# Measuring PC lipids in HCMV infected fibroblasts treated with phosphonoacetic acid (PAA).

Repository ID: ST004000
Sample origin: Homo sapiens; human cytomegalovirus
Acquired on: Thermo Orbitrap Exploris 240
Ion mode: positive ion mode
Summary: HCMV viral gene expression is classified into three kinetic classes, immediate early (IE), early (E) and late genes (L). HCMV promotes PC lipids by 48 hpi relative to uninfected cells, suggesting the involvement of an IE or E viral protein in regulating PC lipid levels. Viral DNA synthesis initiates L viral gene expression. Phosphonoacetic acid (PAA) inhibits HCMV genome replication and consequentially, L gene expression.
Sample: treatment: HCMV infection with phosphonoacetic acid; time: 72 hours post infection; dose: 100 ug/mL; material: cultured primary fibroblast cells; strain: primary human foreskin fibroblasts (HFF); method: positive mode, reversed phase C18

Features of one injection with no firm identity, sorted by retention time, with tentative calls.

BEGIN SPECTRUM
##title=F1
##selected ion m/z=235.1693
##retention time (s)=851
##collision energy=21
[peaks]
235.1691|100 <precursor>
179.1071|3 <C11H15O2+ loss of C4H8>
121.1135|1
74.9129|1
END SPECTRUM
Tentative composition C15H23O2+. Estimated probability 0.89.

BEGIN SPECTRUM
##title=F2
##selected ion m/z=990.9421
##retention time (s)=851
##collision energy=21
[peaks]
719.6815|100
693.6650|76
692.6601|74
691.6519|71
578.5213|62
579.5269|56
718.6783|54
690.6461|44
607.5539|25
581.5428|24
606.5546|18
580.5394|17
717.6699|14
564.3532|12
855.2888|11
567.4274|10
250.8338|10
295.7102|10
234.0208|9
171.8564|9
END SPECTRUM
Composition C63H124NO6+; not identified further.

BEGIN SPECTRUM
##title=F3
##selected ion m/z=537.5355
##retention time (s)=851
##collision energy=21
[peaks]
537.5350|100 <precursor>
282.2791|52 <C18H36NO+>
299.3058|45 <C18H39N2O+>
281.2951|30 <C18H37N2+>
154.9844|2
225.1875|2
END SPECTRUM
Likely N-[2-(hexadecanoylamino)ethyl]hexadecanamide, CCCCCCCCCCCCCCCC(=O)NCCNC(=O)CCCCCCCCCCCCCCC or a close isomer (C34H68N2O2, [M+H]+). Likely class: Fatty Acyls. Estimated probability 0.72.
Candidates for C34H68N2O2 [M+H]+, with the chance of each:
  N-[2-(hexadecanoylamino)ethyl]hexadecanamide, CCCCCCCCCCCCCCCC(=O)NCCNC(=O)CCCCCCCCCCCCCCC, p=0.72
  2-hexyl-N-[2-(2-hexyldecanoylamino)ethyl]decanamide, CCCCCCCCC(CCCCCC)C(=O)NCCNC(=O)C(CCCCCC)CCCCCCCC, p=0.04
  none of these, p=0.24

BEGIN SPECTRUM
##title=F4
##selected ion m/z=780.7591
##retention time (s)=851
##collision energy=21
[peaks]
369.3519|100 <C27H45+>
118.1225|34
102.1276|13
773.1073|11
748.4272|10
624.7573|9
217.8342|8
130.1562|8
250.1322|8
END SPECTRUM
Tentative composition C53H98NO2+. Likely class: Steroids and steroid derivatives. Estimated probability 0.60.

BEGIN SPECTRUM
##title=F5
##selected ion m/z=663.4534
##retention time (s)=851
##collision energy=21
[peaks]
663.4529|100 <precursor>
551.3278|59 <C34H48O4P+>
495.2653|52 <C30H40O4P+>
607.3903|45 <C38H56O4P+ loss of C4H8>
439.2027|5 <C26H32O4P+>
608.3956|3
552.3314|2
END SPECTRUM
Likely Tris(2,4-di-tert-butylphenyl)phosphate, CC(C)(C)c1ccc(OP(=O)(Oc2ccc(C(C)(C)C)cc2C(C)(C)C)Oc2ccc(C(C)(C)C)cc2C(C)(C)C)c(C(C)(C)C)c1 or a close isomer (C42H63O4P, [M+H]+). Likely class: Organic phosphoric acids and derivatives. Estimated probability 0.75.
Candidates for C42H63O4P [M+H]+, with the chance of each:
  Tris(2,4-di-tert-butylphenyl)phosphate, CC(C)(C)c1ccc(OP(=O)(Oc2ccc(C(C)(C)C)cc2C(C)(C)C)Oc2ccc(C(C)(C)C)cc2C(C)(C)C)c(C(C)(C)C)c1, p=0.40
  tris(3,5-ditert-butylphenyl) phosphate, CC(C)(C)c1cc(OP(=O)(Oc2cc(C(C)(C)C)cc(C(C)(C)C)c2)Oc2cc(C(C)(C)C)cc(C(C)(C)C)c2)cc(C(C)(C)C)c1, p=0.04
  none of these, p=0.56

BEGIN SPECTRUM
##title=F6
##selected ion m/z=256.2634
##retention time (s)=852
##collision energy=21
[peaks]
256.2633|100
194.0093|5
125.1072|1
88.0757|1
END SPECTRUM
Composition C16H34NO+; not identified further. Possibly formed in the source.

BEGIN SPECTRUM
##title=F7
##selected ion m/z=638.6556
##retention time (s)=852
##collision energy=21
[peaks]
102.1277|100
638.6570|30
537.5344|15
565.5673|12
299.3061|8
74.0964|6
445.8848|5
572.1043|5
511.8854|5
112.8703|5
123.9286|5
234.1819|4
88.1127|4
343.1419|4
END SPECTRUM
Tentative formulas, best first: C40H84N3O2+ 0.56. If C40H84N3O2+: peaks explained: 565.5673 C36H73N2O2+, 537.5344 C34H69N2O2+, 299.3061 C18H39N2O+, 102.1277 C6H16N+, 88.1127 C5H14N+, 74.0964 C4H12N+.

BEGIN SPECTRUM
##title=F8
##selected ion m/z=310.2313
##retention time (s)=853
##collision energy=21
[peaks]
310.2310|100 <precursor>
207.1855|47 <C13H23N2+>
125.1072|23 <C7H13N2+>
228.2161|2
END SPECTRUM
Tentative composition C17H32N3S+. This scan alone may not settle the call. Estimated probability 0.79.
Candidates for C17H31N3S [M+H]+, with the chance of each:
  N,N'-dicyclohexylthiomorpholine-4-carboximidamide, C1CCC(N=C(NC2CCCCC2)N2CCSCC2)CC1, p=0.10
  none of these, p=0.90

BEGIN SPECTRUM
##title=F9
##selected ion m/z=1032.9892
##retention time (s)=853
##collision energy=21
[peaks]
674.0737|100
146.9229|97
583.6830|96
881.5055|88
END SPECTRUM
Tentative composition C66H130NO6+. Some main peaks are unassigned, so the spectrum may be mixed.

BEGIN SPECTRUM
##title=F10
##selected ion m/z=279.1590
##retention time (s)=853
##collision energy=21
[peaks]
149.0232|100 <C8H5O3+>
167.0339|43 <C8H7O4+>
71.0855|6 <C5H11+>
57.0700|6 <C4H9+>
279.1595|6 <precursor>
END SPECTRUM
[M+H]+ of C16H22O4; best candidate, uncertain: MEHP, CCCCC(CC)COC(=O)c1ccccc1C(=O)O. Likely class: Benzene and substituted derivatives. Estimated probability 0.67.
Candidates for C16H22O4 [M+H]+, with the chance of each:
  MEHP, CCCCC(CC)COC(=O)c1ccccc1C(=O)O, p=0.67
  Octyl hydrogen phthalate, CCCCCCCCOC(=O)c1ccccc1C(=O)O, p=0.04
  none of these, p=0.29

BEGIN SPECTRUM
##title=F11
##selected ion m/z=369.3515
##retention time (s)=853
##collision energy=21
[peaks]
369.3516|100 <precursor>
147.1171|6 <C11H15+>
96.9217|5
161.1327|4 <C12H17+>
149.1323|3 <C11H17+>
135.1169|3 <C10H15+>
310.1944|2
243.2115|2 <C18H27+>
190.8647|2
220.8595|2
215.1796|2 <C16H23+>
230.1542|2
277.7565|2
257.8662|2
259.0161|2
229.1943|2 <C17H25+>
END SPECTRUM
Tentative composition C27H45+. Estimated probability 0.77.

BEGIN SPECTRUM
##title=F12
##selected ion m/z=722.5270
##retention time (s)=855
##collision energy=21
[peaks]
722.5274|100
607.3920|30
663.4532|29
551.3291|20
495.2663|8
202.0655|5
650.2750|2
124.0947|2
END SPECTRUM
Mass differences fit C3H9N to 663.4532. Tentative formulas, best first: C45H73NO4P+ 0.42.

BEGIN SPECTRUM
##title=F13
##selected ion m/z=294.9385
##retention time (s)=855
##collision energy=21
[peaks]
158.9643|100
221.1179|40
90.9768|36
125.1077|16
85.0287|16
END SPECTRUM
Reads as inorganic or metal-containing ion. Estimated probability 0.80.

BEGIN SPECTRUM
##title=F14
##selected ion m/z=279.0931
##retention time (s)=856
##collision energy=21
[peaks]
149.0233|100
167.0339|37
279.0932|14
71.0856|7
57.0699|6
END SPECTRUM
No annotation. The spectrum may be mixed.

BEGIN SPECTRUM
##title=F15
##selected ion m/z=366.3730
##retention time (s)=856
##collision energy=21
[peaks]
366.3729|100 <precursor>
284.2946|10 <C18H38NO+ loss of C6H10>
203.0856|4
79.1096|1
55.0286|1
END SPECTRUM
Tentative composition C24H48NO+. Estimated probability 0.83.
Candidates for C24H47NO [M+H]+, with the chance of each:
  N-cyclohexyloctadecanamide, CCCCCCCCCCCCCCCCCC(=O)NC1CCCCC1, p=0.14
  none of these, p=0.86
